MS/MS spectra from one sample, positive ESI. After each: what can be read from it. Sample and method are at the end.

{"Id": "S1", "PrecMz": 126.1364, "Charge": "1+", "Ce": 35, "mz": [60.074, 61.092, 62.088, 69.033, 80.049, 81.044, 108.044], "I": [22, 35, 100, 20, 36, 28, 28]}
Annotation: No confident formula. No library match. The spectrum may be mixed. Elutes at 9.6 min.

{"Id": "S2", "PrecMz": 151.0965, "Charge": "1+", "Ce": 35, "mz": [42.034, 45.033, 89.059], "I": [5, 100, 8], "ann": ["", "C2H5O+", "C4H9O2+ (loss of C2H6O2)"]}
Annotation: [M+H]+ of C6H14O4, probably Triethylene glycol, OCCOCCOCCO. Likely class: Organooxygen compounds. Elutes at 9.7 min.
Possible structures for C6H14O4 [M+H]+ (probability): Triethylene glycol, OCCOCCOCCO: 0.77; something else: 0.23

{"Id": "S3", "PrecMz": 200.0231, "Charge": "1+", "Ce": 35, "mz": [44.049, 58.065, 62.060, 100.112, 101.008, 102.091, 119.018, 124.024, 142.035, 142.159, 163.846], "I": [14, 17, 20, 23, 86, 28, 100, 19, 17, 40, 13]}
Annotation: Likely inorganic or metal-containing ion. A better scan would help confirm this. Elutes at 9.6 min.

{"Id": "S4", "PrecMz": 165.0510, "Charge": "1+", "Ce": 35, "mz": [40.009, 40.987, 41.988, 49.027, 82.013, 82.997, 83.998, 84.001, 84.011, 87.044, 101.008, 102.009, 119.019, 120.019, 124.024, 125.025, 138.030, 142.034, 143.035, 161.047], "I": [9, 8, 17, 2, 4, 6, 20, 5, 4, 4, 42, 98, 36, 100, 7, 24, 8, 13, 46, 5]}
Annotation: Likely magnesium adduct ion: MgC6H9N2O2+. A better scan would help confirm this. Elutes at 9.6 min.

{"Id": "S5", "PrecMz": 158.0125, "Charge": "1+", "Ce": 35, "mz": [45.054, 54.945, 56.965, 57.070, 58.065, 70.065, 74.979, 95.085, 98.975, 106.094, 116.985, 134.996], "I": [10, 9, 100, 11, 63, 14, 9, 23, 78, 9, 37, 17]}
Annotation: Likely inorganic or metal-containing ion. Elutes at 9.6 min.

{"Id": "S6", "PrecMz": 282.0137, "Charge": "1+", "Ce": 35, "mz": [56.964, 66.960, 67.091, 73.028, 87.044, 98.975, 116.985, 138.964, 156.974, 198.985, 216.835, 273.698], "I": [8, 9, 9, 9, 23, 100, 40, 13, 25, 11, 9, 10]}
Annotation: Likely inorganic or metal-containing ion. Elutes at 9.6 min.

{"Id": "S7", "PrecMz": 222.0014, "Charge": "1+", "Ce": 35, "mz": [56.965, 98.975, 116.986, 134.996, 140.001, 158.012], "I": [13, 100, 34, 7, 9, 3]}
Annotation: Likely inorganic or metal-containing ion. Elutes at 9.6 min.

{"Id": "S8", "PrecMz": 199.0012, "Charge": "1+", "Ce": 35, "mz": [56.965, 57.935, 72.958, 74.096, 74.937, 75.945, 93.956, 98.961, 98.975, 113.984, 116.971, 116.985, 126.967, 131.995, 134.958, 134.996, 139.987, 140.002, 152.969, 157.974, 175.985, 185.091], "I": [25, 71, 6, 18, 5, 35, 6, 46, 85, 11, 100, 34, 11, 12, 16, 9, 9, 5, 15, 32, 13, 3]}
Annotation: Likely inorganic or metal-containing ion. Elutes at 9.6 min.

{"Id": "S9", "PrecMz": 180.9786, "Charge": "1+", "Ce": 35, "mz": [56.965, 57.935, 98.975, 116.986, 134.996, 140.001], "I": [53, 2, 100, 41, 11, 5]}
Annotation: Likely inorganic or metal-containing ion. The spectrum may be mixed. Elutes at 9.6 min.

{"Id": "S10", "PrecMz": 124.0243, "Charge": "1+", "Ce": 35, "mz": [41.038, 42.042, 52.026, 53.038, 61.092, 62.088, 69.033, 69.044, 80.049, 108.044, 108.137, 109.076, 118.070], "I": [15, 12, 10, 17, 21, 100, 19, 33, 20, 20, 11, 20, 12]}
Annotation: Fragments with one fitting formula: 69.044 C3H5N2+. No confident formula. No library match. Elutes at 9.6 min.

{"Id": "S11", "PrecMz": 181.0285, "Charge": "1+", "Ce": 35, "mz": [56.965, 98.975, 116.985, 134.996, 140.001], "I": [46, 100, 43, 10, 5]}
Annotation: Likely inorganic or metal-containing ion. Elutes at 9.6 min.

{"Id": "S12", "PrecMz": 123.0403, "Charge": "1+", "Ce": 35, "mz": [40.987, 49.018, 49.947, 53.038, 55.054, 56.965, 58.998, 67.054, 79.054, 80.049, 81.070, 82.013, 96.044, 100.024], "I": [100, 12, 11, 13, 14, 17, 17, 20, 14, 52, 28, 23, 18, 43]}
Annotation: Likely magnesium adduct ion: MgC4H7N2O+. Elutes at 9.6 min.

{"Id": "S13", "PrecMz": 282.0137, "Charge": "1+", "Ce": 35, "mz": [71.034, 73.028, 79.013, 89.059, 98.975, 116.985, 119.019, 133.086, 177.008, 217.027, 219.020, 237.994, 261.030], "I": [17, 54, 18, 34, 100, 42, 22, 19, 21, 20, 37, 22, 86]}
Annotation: Likely inorganic or metal-containing ion. A better scan would help confirm this. Elutes at 9.6 min.

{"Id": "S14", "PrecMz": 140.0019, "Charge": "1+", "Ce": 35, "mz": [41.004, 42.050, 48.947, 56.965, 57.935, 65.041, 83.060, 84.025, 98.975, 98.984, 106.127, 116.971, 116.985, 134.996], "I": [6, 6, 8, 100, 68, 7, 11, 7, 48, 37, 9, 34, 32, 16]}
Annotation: Likely inorganic or metal-containing ion. Elutes at 9.6 min.

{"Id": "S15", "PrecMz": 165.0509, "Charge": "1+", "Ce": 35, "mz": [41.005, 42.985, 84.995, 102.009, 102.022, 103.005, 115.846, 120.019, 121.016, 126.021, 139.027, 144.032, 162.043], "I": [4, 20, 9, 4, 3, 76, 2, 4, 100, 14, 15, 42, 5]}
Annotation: Likely magnesium adduct ion: MgC6H9N2O2+. A better scan would help confirm this. Elutes at 9.6 min.

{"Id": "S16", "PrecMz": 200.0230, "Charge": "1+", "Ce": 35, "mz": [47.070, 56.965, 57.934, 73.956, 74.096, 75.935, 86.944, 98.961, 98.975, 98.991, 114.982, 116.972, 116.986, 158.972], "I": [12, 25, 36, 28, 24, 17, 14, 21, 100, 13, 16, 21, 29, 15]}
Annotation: Likely inorganic or metal-containing ion. Elutes at 9.6 min.

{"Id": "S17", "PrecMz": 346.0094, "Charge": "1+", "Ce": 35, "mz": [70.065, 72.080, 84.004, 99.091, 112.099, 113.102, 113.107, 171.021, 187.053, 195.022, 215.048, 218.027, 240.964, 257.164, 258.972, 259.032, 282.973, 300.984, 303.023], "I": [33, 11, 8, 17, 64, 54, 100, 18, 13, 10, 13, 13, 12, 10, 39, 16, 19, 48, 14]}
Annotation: Likely metal adduct ion. A better scan would help confirm this. Elutes at 9.6 min.

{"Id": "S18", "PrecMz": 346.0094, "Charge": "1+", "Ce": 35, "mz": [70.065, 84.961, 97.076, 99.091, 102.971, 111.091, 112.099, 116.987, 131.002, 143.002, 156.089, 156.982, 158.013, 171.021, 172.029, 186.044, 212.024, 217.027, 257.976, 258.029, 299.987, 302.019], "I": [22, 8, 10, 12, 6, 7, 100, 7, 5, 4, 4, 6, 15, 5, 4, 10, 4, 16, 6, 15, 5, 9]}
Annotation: Likely metal adduct ion. Elutes at 9.6 min.

{"Id": "S19", "PrecMz": 151.0965, "Charge": "1+", "Ce": 35, "mz": [42.034, 45.033, 89.059], "I": [3, 100, 9], "ann": ["", "C2H5O+", "C4H9O2+ (loss of C2H6O2)"]}
Annotation: [M+H]+ of C6H14O4, probably Triethylene glycol, OCCOCCOCCO. Elutes at 9.6 min.
Possible structures for C6H14O4 [M+H]+ (probability): Triethylene glycol, OCCOCCOCCO: 0.77; something else: 0.23

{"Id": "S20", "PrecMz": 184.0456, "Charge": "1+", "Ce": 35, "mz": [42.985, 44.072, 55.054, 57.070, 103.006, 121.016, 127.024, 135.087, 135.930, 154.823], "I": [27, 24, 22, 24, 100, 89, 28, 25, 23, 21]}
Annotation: No confident formula. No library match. Elutes at 9.6 min.

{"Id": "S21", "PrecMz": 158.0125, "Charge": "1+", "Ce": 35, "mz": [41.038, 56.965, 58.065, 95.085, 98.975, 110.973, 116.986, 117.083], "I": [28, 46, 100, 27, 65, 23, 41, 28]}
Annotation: Likely inorganic or metal-containing ion. Elutes at 9.6 min.

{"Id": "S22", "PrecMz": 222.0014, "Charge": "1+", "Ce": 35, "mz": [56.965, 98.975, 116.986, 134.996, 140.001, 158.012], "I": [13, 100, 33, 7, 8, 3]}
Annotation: Likely inorganic or metal-containing ion. Elutes at 9.6 min.

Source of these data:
Organism or sample type: Homo sapiens
Instrument: Thermo Orbitrap Fusion Lumos Tribrid
This injection: time: day 28 after CAR T infusion; clinical group: leukemia, short-term responder to CD19 CAR T therapy; method: HILIC positive; material: bone marrow serum; treatment: CD19 CAR T cell therapy; outcome: Short term responders
Project: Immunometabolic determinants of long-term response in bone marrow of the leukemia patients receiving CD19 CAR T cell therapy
